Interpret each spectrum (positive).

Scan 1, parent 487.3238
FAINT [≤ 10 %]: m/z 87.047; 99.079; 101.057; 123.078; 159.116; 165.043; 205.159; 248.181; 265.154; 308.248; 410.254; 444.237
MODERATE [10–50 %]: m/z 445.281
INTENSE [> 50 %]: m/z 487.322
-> Tentative composition C24H48NaO8+. Another ion of the same compound would help confirm this. It comes off at 5.4 min.

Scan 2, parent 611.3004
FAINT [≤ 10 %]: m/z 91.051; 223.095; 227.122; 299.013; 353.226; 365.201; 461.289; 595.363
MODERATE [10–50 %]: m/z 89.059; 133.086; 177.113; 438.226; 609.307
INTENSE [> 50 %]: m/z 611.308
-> Tentative composition C29H48NaO12+. A better scan would help confirm this. It comes off at 5.1 min.

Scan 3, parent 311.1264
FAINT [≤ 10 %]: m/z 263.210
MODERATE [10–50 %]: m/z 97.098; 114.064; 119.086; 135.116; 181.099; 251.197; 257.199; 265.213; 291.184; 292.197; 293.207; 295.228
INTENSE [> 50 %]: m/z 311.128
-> Small ions: 135.116 C10H15+, 119.086 C9H11+. It comes off at 5.3 min.

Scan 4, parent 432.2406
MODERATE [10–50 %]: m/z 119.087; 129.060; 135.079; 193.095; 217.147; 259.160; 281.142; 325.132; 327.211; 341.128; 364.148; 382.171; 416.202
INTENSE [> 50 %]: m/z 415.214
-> Tentative composition C24H34NO6+. A better scan would help confirm this. Much of the strong signal is not assigned to this ion. It comes off at 5.3 min.

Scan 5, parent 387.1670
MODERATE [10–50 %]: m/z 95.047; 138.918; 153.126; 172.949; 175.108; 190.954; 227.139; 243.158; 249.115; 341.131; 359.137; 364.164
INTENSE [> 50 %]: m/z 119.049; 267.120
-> Precursor loses C2H4 to 359.137. It comes off at 5.3 min.

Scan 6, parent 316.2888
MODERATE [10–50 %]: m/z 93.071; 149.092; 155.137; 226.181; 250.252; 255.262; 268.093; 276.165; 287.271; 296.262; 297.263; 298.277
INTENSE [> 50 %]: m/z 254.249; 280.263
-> Precursor loses H2O to 298.277. It comes off at 5.2 min.

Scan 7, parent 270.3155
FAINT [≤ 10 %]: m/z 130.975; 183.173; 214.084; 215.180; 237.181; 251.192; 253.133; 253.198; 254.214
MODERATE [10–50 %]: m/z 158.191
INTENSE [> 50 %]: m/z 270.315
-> Composition C18H40N+; not identified further. It comes off at 5.5 min.

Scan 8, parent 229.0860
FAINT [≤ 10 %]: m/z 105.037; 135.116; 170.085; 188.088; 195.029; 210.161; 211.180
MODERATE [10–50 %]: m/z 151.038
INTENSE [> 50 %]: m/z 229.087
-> Tentatively oxybenzone, COc1ccc(C(=O)c2ccccc2)c(O)c1 (C14H12O3, [M+H]+). It comes off at 5.5 min.

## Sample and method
Species: Homo sapiens
MS platform: maXis
Preparation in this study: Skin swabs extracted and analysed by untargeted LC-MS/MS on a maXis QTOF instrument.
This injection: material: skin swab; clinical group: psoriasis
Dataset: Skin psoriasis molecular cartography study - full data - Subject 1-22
Tags: Skin, Psoriasis
